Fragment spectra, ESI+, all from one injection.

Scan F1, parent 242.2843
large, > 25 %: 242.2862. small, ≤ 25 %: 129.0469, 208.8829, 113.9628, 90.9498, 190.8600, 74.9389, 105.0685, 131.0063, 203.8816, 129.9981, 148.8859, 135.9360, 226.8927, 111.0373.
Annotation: Ion formula probably C16H36N+. This scan alone may not settle the call. RT 3.4 min.

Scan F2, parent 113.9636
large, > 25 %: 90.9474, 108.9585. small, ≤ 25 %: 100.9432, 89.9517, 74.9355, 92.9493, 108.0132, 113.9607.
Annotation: Reads as inorganic or metal-containing ion. Estimated probability 0.80. RT 3.4 min.

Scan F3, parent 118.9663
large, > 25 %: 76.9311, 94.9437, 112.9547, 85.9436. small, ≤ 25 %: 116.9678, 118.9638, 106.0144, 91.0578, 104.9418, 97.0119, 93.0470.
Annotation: Reads as inorganic or metal-containing ion. Estimated probability 0.80. RT 3.8 min.

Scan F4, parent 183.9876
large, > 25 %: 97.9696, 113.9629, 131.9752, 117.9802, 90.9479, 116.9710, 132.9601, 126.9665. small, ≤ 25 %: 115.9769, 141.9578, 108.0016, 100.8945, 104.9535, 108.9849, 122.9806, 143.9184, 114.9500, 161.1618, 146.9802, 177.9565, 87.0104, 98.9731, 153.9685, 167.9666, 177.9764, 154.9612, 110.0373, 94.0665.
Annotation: Reads as inorganic or metal-containing ion. This scan alone may not settle the call. Estimated probability 0.78. RT 3.3 min.

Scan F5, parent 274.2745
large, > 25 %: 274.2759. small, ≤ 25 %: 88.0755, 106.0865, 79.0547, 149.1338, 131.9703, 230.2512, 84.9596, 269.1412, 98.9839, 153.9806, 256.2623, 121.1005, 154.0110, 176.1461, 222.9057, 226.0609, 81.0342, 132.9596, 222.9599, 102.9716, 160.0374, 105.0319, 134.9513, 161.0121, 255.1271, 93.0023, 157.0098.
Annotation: Ion formula probably C16H36NO2+. RT 2.9 min.

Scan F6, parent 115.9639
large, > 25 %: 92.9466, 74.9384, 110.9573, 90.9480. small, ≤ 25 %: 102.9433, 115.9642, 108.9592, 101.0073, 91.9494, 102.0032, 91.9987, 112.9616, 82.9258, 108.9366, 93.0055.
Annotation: Reads as inorganic or metal-containing ion. Estimated probability 0.80. RT 3.3 min.

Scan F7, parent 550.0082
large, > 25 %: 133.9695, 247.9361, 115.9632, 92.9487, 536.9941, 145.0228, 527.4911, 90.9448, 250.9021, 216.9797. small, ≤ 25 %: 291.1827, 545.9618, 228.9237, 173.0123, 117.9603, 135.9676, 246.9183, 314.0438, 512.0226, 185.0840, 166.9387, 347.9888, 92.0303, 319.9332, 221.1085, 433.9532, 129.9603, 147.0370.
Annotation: Reads as inorganic or metal-containing ion. This scan alone may not settle the call. Estimated probability 0.76. RT 2.9 min.

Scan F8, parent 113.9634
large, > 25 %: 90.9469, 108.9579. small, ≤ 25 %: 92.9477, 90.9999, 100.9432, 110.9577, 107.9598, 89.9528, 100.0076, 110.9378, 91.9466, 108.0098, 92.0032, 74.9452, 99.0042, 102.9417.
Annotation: Reads as inorganic or metal-containing ion. Estimated probability 0.80. RT 4.0 min.

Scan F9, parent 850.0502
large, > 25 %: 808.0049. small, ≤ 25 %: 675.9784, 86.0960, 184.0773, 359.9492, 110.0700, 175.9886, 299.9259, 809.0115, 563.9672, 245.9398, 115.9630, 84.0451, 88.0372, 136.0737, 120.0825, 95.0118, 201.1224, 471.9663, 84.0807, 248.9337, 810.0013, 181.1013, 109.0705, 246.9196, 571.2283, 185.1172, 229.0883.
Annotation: Neutral losses: C3H6 to 808.0049. Formula: undetermined. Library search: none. RT 3.8 min.

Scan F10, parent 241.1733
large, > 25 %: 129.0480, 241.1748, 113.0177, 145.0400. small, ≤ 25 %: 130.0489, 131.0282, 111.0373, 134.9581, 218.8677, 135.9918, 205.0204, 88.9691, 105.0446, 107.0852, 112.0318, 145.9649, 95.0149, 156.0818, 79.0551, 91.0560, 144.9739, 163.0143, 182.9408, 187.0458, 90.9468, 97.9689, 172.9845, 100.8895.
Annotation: Tentative formulas, best first: C13H25N2S+ (score 0.14, explains 36%). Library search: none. RT 2.7 min.

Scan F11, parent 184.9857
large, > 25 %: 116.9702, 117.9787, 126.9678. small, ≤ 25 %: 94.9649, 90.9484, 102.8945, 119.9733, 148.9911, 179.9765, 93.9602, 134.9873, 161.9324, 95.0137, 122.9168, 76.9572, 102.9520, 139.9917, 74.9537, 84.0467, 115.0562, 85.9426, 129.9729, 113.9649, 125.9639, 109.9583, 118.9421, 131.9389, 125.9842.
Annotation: Reads as inorganic or metal-containing ion. This scan alone may not settle the call. Estimated probability 0.78. RT 3.7 min.

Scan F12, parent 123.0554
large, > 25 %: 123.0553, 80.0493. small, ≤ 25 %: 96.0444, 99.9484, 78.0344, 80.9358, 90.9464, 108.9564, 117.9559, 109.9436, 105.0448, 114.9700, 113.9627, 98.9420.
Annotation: Likely Nicotinamide, NC(=O)c1cccnc1 or a close isomer (C6H6N2O, [M+H]+). Estimated probability 0.76. RT 3.0 min.
Ranked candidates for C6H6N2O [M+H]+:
  Nicotinamide, NC(=O)c1cccnc1 0.47
  something else 0.53
Fragment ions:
  123.0553 precursor
  96.0444 C5H6NO+ (HCN lost)
  80.0493 C5H6N+ (HNCO lost)
  78.0344 C5H4N+ (CH3NO lost)

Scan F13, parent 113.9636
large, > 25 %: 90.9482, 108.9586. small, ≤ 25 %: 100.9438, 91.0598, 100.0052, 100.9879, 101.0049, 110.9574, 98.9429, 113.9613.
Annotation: Reads as inorganic or metal-containing ion. Estimated probability 0.80. RT 2.8 min.

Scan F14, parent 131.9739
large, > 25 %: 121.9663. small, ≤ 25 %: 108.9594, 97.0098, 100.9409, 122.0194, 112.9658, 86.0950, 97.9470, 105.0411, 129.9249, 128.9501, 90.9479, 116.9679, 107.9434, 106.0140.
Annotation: Reads as inorganic or metal-containing ion. This scan alone may not settle the call. Estimated probability 0.76. RT 4.0 min.

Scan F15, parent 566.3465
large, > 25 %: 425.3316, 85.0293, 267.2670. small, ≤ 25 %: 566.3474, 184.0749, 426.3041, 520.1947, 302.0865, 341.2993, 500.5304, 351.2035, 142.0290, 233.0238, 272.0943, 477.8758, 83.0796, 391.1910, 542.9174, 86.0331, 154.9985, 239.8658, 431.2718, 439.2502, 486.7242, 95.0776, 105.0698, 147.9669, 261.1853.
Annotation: The ion is C27H53NO9P+. This scan alone may not settle the call. RT 3.8 min.

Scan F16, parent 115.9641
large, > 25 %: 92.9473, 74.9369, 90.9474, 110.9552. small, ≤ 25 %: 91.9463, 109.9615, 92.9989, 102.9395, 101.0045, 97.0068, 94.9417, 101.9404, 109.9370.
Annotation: Reads as inorganic or metal-containing ion. Estimated probability 0.80. RT 2.6 min.

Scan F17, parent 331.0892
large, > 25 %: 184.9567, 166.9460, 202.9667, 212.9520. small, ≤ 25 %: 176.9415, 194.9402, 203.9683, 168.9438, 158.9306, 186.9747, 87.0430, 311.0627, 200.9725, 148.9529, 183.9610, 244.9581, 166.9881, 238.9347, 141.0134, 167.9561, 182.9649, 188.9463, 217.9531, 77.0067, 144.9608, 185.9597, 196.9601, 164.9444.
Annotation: Likely iron adduct ion: FeC13H25NO3S+. Estimated probability 0.81. RT 3.0 min.

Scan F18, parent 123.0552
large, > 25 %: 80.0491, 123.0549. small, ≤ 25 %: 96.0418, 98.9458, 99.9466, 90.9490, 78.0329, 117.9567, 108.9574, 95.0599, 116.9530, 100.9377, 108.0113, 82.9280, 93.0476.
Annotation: [M+H]+ of C6H6N2O, probably Nicotinamide, NC(=O)c1cccnc1. This scan alone may not settle the call. Estimated probability 0.86. RT 3.6 min.
Ranked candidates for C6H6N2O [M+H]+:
  Nicotinamide, NC(=O)c1cccnc1 0.86
  something else 0.14
Fragment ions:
  123.0549 precursor
  80.0491 C5H6N+ (HNCO lost)
  78.0329 C5H4N+ (CH3NO lost)

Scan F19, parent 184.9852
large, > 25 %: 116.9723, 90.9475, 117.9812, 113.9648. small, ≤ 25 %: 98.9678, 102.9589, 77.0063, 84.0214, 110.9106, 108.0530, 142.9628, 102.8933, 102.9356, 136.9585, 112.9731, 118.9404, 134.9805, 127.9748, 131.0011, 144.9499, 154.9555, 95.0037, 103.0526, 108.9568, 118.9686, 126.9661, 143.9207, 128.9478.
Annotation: Reads as inorganic or metal-containing ion. This scan alone may not settle the call. Estimated probability 0.78. RT 3.1 min.

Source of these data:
Organisms in the study include: Mus musculus, Trypanosoma cruzi
Mass spectrometer: maXis
Dataset: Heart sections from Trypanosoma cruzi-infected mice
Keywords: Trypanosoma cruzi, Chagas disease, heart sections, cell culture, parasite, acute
